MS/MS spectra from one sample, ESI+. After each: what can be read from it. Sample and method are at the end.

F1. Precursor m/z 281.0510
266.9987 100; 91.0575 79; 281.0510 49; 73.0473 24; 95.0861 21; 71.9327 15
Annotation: Likely siloxane background ion. A better scan would help confirm this. tR 5.7 min.

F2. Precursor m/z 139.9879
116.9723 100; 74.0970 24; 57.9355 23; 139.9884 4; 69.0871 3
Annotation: Likely inorganic or metal-containing ion. tR 5.5 min.

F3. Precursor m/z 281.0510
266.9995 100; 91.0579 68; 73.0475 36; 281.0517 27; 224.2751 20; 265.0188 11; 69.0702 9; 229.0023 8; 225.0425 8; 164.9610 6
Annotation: Likely siloxane background ion. tR 5.5 min.

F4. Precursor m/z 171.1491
89.0714 100 (C3H9N2O+ loss of C6H10); 171.1490 88 (C9H19N2O+ (precursor)); 72.0450 87 (C3H6NO+ loss of C6H13N); 83.0860 24 (C6H11+ loss of C3H8N2O); 100.1124 14 (C6H14N+ loss of C3H5NO); 55.0549 9 (C4H7+); 69.0704 2
Annotation: Ion C9H19N2O+, likely [M+H]+ of C9H18N2O; structure open. tR 6.0 min.
Candidates for C9H18N2O [M+H]+, with the chance of each: 3-Cyclohexyl-1,1-dimethylurea, CN(C)C(=O)NC1CCCCC1, p=0.28; other, p=0.72

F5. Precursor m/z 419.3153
71.0861 100 (C5H11+); 149.0233 80 (C8H5O3+); 57.0706 48 (C4H9+); 85.1017 47 (C6H13+); 303.3337 5; 236.1336 4; 183.0386 4; 82.8812 4; 92.0839 4; 77.0366 4
Annotation: Ion C26H43O4+, likely [M+H]+ of C26H42O4; structure open. Class: Benzene and substituted derivatives. tR 5.9 min.
Candidates for C26H42O4 [M+H]+, with the chance of each: Diisononyl phthalate, CC(C)CCCCCCOC(=O)c1ccccc1C(=O)OCCCCCCC(C)C, p=0.30; Bis(3,5,5-trimethylhexyl) phthalate, CC(CCOC(=O)c1ccccc1C(=O)OCCC(C)CC(C)(C)C)CC(C)(C)C, p=0.05; bis(2,4-dimethylheptyl) benzene-1,2-dicarboxylate, CCCC(C)CC(C)COC(=O)c1ccccc1C(=O)OCC(C)CC(C)CCC, p=0.03; other, p=0.62

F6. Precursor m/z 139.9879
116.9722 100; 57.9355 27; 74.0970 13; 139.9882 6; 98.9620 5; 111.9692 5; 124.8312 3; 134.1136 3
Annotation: Likely inorganic or metal-containing ion. A better scan would help confirm this. tR 6.0 min.

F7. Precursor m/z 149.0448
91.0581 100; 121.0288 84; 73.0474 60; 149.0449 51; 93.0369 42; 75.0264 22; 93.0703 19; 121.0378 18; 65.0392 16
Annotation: Formula: undetermined. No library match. tR 5.8 min.

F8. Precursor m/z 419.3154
71.0862 100 (C5H11+); 149.0234 89 (C8H5O3+); 57.0706 51 (C4H9+); 85.1018 42 (C6H13+); 224.2661 8; 209.1112 4; 313.9845 4; 77.9800 4; 255.1425 4; 104.9254 4
Annotation: Ion C26H43O4+, likely [M+H]+ of C26H42O4; structure open. Class: Benzene and substituted derivatives. tR 5.7 min.
Candidates for C26H42O4 [M+H]+, with the chance of each: Diisononyl phthalate, CC(C)CCCCCCOC(=O)c1ccccc1C(=O)OCCCCCCC(C)C, p=0.30; Bis(3,5,5-trimethylhexyl) phthalate, CC(CCOC(=O)c1ccccc1C(=O)OCCC(C)CC(C)(C)C)CC(C)(C)C, p=0.05; bis(2,4-dimethylheptyl) benzene-1,2-dicarboxylate, CCCC(C)CC(C)COC(=O)c1ccccc1C(=O)OCC(C)CC(C)CCC, p=0.03; other, p=0.62

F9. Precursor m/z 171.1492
89.0714 100 (C3H9N2O+ loss of C6H10); 171.1493 85 (C9H19N2O+ (precursor)); 72.0450 83 (C3H6NO+ loss of C6H13N); 83.0862 27 (C6H11+ loss of C3H8N2O); 100.1123 12 (C6H14N+ loss of C3H5NO); 55.0549 11 (C4H7+)
Annotation: Ion C9H19N2O+, likely [M+H]+ of C9H18N2O; structure open. tR 5.8 min.
Candidates for C9H18N2O [M+H]+, with the chance of each: 3-Cyclohexyl-1,1-dimethylurea, CN(C)C(=O)NC1CCCCC1, p=0.28; other, p=0.72

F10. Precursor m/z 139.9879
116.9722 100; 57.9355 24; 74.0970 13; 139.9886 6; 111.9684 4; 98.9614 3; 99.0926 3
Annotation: Likely inorganic or metal-containing ion. A better scan would help confirm this. tR 5.9 min.

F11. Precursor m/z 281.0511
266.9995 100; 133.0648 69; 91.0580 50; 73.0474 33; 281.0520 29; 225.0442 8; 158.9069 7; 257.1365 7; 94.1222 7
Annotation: Likely siloxane background ion. tR 5.6 min.

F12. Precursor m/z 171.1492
89.0714 100 (C3H9N2O+ loss of C6H10); 72.0450 96 (C3H6NO+ loss of C6H13N); 171.1492 92 (C9H19N2O+ (precursor)); 83.0860 30 (C6H11+ loss of C3H8N2O); 100.1125 14 (C6H14N+ loss of C3H5NO); 55.0549 11 (C4H7+); 116.0412 2
Annotation: Ion C9H19N2O+, likely [M+H]+ of C9H18N2O; structure open. tR 5.9 min.
Candidates for C9H18N2O [M+H]+, with the chance of each: 3-Cyclohexyl-1,1-dimethylurea, CN(C)C(=O)NC1CCCCC1, p=0.28; other, p=0.72

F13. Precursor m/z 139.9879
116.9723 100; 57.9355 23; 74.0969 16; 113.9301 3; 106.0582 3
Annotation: Likely inorganic or metal-containing ion. tR 5.6 min.

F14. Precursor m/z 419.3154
71.0862 100 (C5H11+); 149.0233 89 (C8H5O3+); 57.0706 52 (C4H9+); 85.1018 45 (C6H13+); 223.1163 12; 393.7980 4; 403.8090 4
Annotation: Ion C26H43O4+, likely [M+H]+ of C26H42O4; structure open. Class: Benzene and substituted derivatives. tR 5.5 min.
Candidates for C26H42O4 [M+H]+, with the chance of each: Diisononyl phthalate, CC(C)CCCCCCOC(=O)c1ccccc1C(=O)OCCCCCCC(C)C, p=0.30; Bis(3,5,5-trimethylhexyl) phthalate, CC(CCOC(=O)c1ccccc1C(=O)OCCC(C)CC(C)(C)C)CC(C)(C)C, p=0.05; bis(2,4-dimethylheptyl) benzene-1,2-dicarboxylate, CCCC(C)CC(C)COC(=O)c1ccccc1C(=O)OCC(C)CC(C)CCC, p=0.03; other, p=0.62

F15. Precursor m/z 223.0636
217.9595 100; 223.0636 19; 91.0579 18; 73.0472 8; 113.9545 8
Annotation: Likely metal adduct ion. A better scan would help confirm this. tR 5.6 min.

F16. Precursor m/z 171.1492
89.0714 100 (C3H9N2O+ loss of C6H10); 171.1492 89 (C9H19N2O+ (precursor)); 72.0450 87 (C3H6NO+ loss of C6H13N); 83.0860 25 (C6H11+ loss of C3H8N2O); 100.1124 14 (C6H14N+ loss of C3H5NO); 55.0550 11 (C4H7+); 55.0574 2
Annotation: Ion C9H19N2O+, likely [M+H]+ of C9H18N2O; structure open. tR 5.7 min.
Candidates for C9H18N2O [M+H]+, with the chance of each: 3-Cyclohexyl-1,1-dimethylurea, CN(C)C(=O)NC1CCCCC1, p=0.28; other, p=0.72

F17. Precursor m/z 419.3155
149.0233 100 (C8H5O3+); 71.0861 97 (C5H11+); 57.0706 57 (C4H9+); 85.1017 54 (C6H13+); 225.0422 7; 123.8660 3; 90.8897 3
Annotation: Ion C26H43O4+, likely [M+H]+ of C26H42O4; structure open. Class: Benzene and substituted derivatives. tR 5.6 min.
Candidates for C26H42O4 [M+H]+, with the chance of each: Diisononyl phthalate, CC(C)CCCCCCOC(=O)c1ccccc1C(=O)OCCCCCCC(C)C, p=0.30; Bis(3,5,5-trimethylhexyl) phthalate, CC(CCOC(=O)c1ccccc1C(=O)OCCC(C)CC(C)(C)C)CC(C)(C)C, p=0.05; bis(2,4-dimethylheptyl) benzene-1,2-dicarboxylate, CCCC(C)CC(C)COC(=O)c1ccccc1C(=O)OCC(C)CC(C)CCC, p=0.03; other, p=0.62

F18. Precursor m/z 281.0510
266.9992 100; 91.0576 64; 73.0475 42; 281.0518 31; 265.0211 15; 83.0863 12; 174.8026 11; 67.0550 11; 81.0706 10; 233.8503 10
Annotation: Likely siloxane background ion. tR 5.9 min.

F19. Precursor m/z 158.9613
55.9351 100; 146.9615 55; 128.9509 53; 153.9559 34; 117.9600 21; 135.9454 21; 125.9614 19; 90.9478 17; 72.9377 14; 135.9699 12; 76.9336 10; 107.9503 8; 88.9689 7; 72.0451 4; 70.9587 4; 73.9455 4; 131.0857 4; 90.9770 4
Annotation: Likely inorganic or metal-containing ion. tR 5.6 min.

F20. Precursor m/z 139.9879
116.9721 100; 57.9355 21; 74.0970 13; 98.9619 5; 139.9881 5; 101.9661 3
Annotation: Likely inorganic or metal-containing ion. tR 5.7 min.

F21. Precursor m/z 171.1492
89.0714 100 (C3H9N2O+ loss of C6H10); 72.0450 85 (C3H6NO+ loss of C6H13N); 171.1493 84 (C9H19N2O+ (precursor)); 83.0861 26 (C6H11+ loss of C3H8N2O); 100.1125 12 (C6H14N+ loss of C3H5NO); 55.0550 11 (C4H7+); 69.0706 2
Annotation: Ion C9H19N2O+, likely [M+H]+ of C9H18N2O; structure open. tR 5.6 min.
Candidates for C9H18N2O [M+H]+, with the chance of each: 3-Cyclohexyl-1,1-dimethylurea, CN(C)C(=O)NC1CCCCC1, p=0.28; other, p=0.72

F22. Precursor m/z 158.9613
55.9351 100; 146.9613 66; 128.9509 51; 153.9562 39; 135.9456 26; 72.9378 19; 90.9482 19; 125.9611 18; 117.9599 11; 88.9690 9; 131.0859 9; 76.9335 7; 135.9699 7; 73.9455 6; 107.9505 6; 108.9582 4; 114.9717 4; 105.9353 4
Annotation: Likely inorganic or metal-containing ion. tR 5.5 min.

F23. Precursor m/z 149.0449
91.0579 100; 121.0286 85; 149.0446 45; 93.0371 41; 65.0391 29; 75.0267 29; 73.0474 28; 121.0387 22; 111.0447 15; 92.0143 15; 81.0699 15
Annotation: Low-mass fragments fit 111.0447 C6H7O2+. Formula: undetermined. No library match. tR 6.0 min.

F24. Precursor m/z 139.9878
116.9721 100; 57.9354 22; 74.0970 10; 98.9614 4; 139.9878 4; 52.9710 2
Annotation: Likely inorganic or metal-containing ion. tR 5.8 min.

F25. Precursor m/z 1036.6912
86.0970 100 (C5H12N+); 199.1800 23 (C11H23N2O+); 84.0448 22 (C4H6NO+); 227.1749 22; 201.1227 17; 352.2487 14 (C20H34NO4+); 370.2583 14; 328.1855 13; 102.0554 13 (C4H8NO2+); 229.1185 11 (C10H17N2O4+); 441.2700 11 (C20H41O10+); 72.0812 11 (C4H10N+); 342.2031 8 (C16H28N3O5+); 283.1980 7 (C10H27N4O5+); 483.3430 7 (C26H47N2O6+); 185.1649 7 (C10H21N2O+); 130.0502 6 (C5H8NO3+); 240.2314 6
Annotation: Ion C53H94N7O13+, likely [M+H]+ of C53H93N7O13; structure open. Class: Peptidomimetics. tR 6.0 min.
Candidates for C53H93N7O13 [M+H]+, with the chance of each: Surfactin C, CC(C)CCCCCCCCCC1CC(O)=NC(CCC(=O)O)C(O)=NC(CC(C)C)C(O)=NC(CC(C)C)C(O)=NC(C(C)C)C(O)=NC(CC(=O)O)C(O)=NC(CC(C)C)C(O)=NC(CC(C)C)C(=O)O1, p=0.30; CCCCCCCCCCCCC1CC(=O)NC(CCC(=O)O)C(=O)NC(CC(C)C)C(=O)NC(CC(C)C)C(=O)NC(C(C)C)C(=O)NC(CC(=O)O)C(=O)NC(CC(C)C)C(=O)NC(CC(C)C)C(=O)O1, p=0.15; CC(C)CCCCCCCCCCC1OC(=O)C(CC(C)C)NC(=O)C(CC(C)C)NC(=O)C(CC(=O)O)NC(=O)C(C(C)C)NC(=O)C(CC(C)C)NC(=O)C(CC(C)C)NC(=O)C(CCC(=O)O)NC1=O, p=0.07; CCC(C)CCCCCCCCC1CC(O)=NC(CCC(=O)O)C(O)=NC(CC(C)C)C(O)=NC(CC(C)C)C(O)=NC(C(C)C)C(O)=NC(CC(=O)O)C(O)=NC(CC(C)C)C(O)=NC(CC(C)C)C(=O)O1, p=0.06; CCC(C)CCCCCCCCC1CC(=O)NC(CCC(=O)O)C(=O)NC(CC(C)C)C(=O)NC(CC(C)C)C(=O)NC(C(C)C)C(=O)NC(CC(=O)O)C(=O)NC(CC(C)C)C(=O)NC(C(C)CC)C(=O)O1, p=0.05; other, p=0.37

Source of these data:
Organisms in the study include: Botrytis cinerea, Bacillus subtilis
Mass spectrometer: Q Exactive HF
Sample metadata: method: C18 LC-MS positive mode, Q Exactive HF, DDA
Dataset: Botrytis-Bacillus - Interaction
Tags: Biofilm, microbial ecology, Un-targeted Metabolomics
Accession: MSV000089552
